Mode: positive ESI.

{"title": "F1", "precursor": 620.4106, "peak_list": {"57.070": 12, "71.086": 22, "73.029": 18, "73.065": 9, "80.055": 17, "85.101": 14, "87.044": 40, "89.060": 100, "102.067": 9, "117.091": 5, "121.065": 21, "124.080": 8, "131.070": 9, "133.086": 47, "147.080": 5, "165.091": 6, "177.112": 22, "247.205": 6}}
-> Small ions: 133.086 C6H13O3+, 89.060 C4H9O2+, 87.044 C4H7O2+. Often a marker: 133.086 (polyethylene glycol unit), 89.060 (polyethylene glycol unit); isomers are possible. Observed at 393 s.

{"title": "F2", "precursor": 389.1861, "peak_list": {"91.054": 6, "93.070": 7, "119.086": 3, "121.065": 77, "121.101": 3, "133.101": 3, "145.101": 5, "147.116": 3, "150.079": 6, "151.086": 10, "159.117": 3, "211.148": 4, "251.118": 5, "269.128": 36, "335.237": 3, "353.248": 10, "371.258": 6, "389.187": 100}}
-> Small ions: 151.086 C8H11N2O+, 121.065 C8H9O+, 93.070 C7H9+. Candidate ion formulas, none certain: C24H25N2O3+, score 0.46. Observed at 240 s.

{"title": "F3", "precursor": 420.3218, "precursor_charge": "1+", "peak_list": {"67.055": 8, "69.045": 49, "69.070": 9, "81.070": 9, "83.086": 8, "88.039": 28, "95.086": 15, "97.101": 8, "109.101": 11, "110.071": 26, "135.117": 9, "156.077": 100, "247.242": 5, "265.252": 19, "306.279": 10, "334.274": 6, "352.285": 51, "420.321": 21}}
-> Main product ions: 352.285 C21H38NO3+, 156.077 C6H10N3O2+. Ion formula probably C24H42N3O3+. Class: Carboxylic acids and derivatives. Estimated probability 0.62. Observed at 468 s.

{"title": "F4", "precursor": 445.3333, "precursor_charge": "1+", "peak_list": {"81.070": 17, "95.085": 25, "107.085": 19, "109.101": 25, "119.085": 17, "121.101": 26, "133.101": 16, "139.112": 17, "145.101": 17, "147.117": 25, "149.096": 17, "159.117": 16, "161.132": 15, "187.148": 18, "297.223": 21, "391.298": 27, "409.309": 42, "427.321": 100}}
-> Small ions: 121.101 C9H13+, 109.101 C8H13+, 95.085 C7H11+. Observed at 380 s.

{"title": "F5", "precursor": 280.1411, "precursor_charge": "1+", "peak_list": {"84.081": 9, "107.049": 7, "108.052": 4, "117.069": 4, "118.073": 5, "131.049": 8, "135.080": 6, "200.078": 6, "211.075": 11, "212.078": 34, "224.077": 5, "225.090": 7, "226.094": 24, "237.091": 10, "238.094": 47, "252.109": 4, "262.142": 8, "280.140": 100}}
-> Losses from the precursor: C3H6 to 238.094, C4H8 to 224.077, C5H8 to 212.078. Small ions: 135.080 C9H11O+, 107.049 C7H7O+, 84.081 C5H10N+. Often a marker: 84.081 (lysine or pipecolate immonium); isomers are possible. Observed at 218 s.

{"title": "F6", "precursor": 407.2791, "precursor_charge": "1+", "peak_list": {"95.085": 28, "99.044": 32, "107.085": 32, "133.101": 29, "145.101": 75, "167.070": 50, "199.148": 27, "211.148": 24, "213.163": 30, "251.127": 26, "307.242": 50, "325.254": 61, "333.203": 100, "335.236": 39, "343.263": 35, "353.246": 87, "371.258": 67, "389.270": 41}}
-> Losses from the precursor: 2 H2O to 371.258, 3 H2O to 353.246, CH2O2 + H2O to 343.263. Main product ions: 353.246 C24H33O2+, 145.101 C11H13+. Likely formula C24H38O5 ([M+H]+, ion C24H39O5+). Estimated probability 0.93. Observed at 242 s.
Chance of each structure for C24H38O5 [M+H]+: 3-alpha-7-beta-12-keto, CC(CCC(=O)O)C1CCC2C3C(O)CC4CC(O)CCC4(C)C3CC(=O)C12C, p=7% | CC(CCC(=O)O)C1CCC2C3CCC4CC(O)CCC4(C)C3C(O)C(=O)C12C, p=7% | 3alpha,9alpha-Dihydroxy-11-oxo-5beta-cholan-24-oic Acid, CC(CCC(=O)O)C1CCC2C3CCC4CC(O)CCC4(C)C3(O)C(=O)CC12C, p=5% | CC(CCC(=O)O)C1CC(=O)C2C3CCC4CC(O)CCC4(C)C3CC(O)C12C, p=3% | not listed, p=78%

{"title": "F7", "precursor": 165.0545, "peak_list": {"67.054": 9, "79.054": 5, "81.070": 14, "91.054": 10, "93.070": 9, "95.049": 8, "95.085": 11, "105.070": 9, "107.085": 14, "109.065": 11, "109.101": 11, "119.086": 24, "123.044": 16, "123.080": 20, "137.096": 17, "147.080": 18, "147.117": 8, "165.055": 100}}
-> Losses from the precursor: C2H2O to 123.044, C2H2O3 to 91.054, C3H2O3 to 79.054. Composition C9H9O3+; not identified further. This scan alone may not settle the call. Observed at 227 s.

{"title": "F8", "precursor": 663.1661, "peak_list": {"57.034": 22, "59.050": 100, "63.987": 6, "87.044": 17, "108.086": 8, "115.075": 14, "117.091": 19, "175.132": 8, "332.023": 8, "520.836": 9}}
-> Small ions: 117.091 C6H13O2+, 59.050 C3H7O+, 57.034 C3H5O+. Candidate ion formulas, none certain: C32H32NaO14+, score 0.17. Observed at 678 s.

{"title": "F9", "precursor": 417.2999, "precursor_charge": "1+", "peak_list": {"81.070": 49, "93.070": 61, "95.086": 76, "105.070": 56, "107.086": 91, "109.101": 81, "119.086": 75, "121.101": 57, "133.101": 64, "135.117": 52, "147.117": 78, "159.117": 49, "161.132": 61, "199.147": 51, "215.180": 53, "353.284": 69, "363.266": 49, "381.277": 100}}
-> Losses from the precursor: CH2O2 + H2O to 353.284. Small ions: 147.117 C11H15+, 109.101 C8H13+, 107.086 C8H11+. Observed at 304 s.

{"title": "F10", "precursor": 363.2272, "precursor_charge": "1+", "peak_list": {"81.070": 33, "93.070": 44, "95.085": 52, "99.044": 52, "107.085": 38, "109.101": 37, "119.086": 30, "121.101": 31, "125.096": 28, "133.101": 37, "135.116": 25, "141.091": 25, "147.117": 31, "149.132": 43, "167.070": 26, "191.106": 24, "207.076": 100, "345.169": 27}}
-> Small ions: 99.044 C5H7O2+, 95.085 C7H11+, 93.070 C7H9+. Candidate ion formulas, none certain: C20H31N2O4+, score 0.70. Observed at 289 s.

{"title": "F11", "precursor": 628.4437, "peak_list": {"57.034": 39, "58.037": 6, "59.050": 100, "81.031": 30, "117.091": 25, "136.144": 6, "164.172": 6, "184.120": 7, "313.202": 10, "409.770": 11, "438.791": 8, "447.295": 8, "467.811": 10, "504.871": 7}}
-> Small ions: 117.091 C6H13O2+, 59.050 C3H7O+. Observed at 631 s.

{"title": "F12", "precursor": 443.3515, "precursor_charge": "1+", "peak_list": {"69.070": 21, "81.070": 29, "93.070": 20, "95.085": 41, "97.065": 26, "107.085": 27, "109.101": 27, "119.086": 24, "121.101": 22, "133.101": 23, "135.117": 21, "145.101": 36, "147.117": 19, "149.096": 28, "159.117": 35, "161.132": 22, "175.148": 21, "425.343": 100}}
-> Assigned ions: 159.117 C12H15+, 145.101 C11H13+, 95.085 C7H11+, 81.070 C6H9+. Composition C29H47O3+; not identified further. Class: Steroids and steroid derivatives. Estimated probability 1.00. Observed at 388 s.

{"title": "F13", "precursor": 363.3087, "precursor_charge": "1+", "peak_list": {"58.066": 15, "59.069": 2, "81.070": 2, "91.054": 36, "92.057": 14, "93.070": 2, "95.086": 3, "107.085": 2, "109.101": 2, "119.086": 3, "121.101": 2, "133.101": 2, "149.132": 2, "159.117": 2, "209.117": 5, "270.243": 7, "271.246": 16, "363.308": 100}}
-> Composition C23H40NO2+; not identified further. What was isolated is the M+1 isotope of that ion. Estimated probability 0.96. Observed at 305 s.

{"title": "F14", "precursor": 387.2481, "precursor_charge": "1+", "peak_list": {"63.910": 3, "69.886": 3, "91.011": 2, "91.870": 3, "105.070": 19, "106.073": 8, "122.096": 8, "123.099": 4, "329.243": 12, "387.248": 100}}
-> Small ions: 122.096 C8H12N+, 105.070 C8H9+. Observed at 531 s.

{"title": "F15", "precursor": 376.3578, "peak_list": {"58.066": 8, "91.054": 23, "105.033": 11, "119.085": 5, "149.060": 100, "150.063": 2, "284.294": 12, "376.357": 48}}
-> Small ions: 119.085 C9H11+, 91.054 C7H7+. Often a marker: 91.054 (benzyl or tropylium); isomers are possible. Observed at 352 s.

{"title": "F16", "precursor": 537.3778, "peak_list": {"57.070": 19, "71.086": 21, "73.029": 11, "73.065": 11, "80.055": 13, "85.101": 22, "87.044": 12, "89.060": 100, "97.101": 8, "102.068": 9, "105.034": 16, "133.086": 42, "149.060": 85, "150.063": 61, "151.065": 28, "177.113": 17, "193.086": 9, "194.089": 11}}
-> Ion formula probably C31H53O7+. Estimated probability 0.51. Observed at 374 s.
Chance of each structure for C31H52O7 [M+H]+: CCCCCCCCCCCCCCCC(=O)OCCOCCOCCOCCOC(=O)c1ccccc1, p=11% | not listed, p=89%

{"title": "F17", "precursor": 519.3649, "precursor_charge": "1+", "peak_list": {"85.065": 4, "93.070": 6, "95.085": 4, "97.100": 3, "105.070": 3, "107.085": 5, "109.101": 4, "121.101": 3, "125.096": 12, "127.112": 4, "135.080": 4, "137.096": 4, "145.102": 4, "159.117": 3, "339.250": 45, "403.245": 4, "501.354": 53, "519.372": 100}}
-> Losses from the precursor: H2O to 501.354. Small ions: 125.096 C8H13O+, 107.085 C8H11+, 93.070 C7H9+. Candidate ion formulas, none certain: C29H52NaO6+, score 0.64. The first would be C29H52O6 as [M+Na]+. Observed at 319 s.

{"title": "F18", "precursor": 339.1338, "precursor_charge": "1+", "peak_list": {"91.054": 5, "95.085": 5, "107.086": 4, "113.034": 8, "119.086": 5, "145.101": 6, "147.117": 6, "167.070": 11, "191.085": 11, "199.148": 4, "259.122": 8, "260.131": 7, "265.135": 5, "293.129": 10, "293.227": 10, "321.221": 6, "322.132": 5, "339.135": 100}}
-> Losses from the precursor: CH2O2 to 293.129. Fragment formulas: 191.085 C15H11+, 167.070 C9H11O3+. Ion formula probably C19H19N2O4+. Estimated probability 0.53. Observed at 256 s.

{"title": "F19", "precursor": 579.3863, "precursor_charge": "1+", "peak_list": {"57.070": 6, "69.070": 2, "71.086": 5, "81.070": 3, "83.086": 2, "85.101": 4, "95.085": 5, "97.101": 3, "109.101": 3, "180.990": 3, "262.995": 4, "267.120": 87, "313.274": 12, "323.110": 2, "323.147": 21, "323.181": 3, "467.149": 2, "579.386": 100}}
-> Ion formula probably C31H56NaO8+. Observed at 504 s.

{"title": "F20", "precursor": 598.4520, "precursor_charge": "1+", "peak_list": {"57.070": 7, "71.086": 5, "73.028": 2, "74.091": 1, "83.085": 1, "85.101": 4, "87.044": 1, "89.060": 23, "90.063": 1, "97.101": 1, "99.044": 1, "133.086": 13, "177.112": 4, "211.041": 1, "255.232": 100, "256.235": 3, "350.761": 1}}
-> Main product ions: 255.232 C16H31O2+, 89.060 C4H9O2+. Likely CCCCCCCCCCCCCC(=O)OCCOCCOCCOCCOCCOCCOCCOCCO or a close isomer (C30H60O10, [M+NH4]+). Class: Fatty Acyls. Estimated probability 0.74. Observed at 450 s.
Chance of each structure for C30H60O10 [M+NH4]+: CCCCCCCCCCCCCC(=O)OCCOCCOCCOCCOCCOCCOCCOCCO, p=74% | not listed, p=26%

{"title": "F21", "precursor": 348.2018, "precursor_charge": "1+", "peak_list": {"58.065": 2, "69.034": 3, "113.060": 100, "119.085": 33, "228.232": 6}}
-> Fragment formulas: 119.085 C9H11+, 113.060 C6H9O2+. [M+NH4]+ of C16H26O7; best candidate, uncertain: Tetraethylene glycol dimethacrylate, C=C(C)C(=O)OCCOCCOCCOCCOC(=O)C(=C)C. Estimated probability 0.51. Observed at 296 s.
Chance of each structure for C16H26O7 [M+NH4]+: Tetraethylene glycol dimethacrylate, C=C(C)C(=O)OCCOCCOCCOCCOC(=O)C(=C)C, p=51% | not listed, p=49%

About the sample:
Source given for the study: environmental samples
Mass spectrometer: Q Exactive
Method: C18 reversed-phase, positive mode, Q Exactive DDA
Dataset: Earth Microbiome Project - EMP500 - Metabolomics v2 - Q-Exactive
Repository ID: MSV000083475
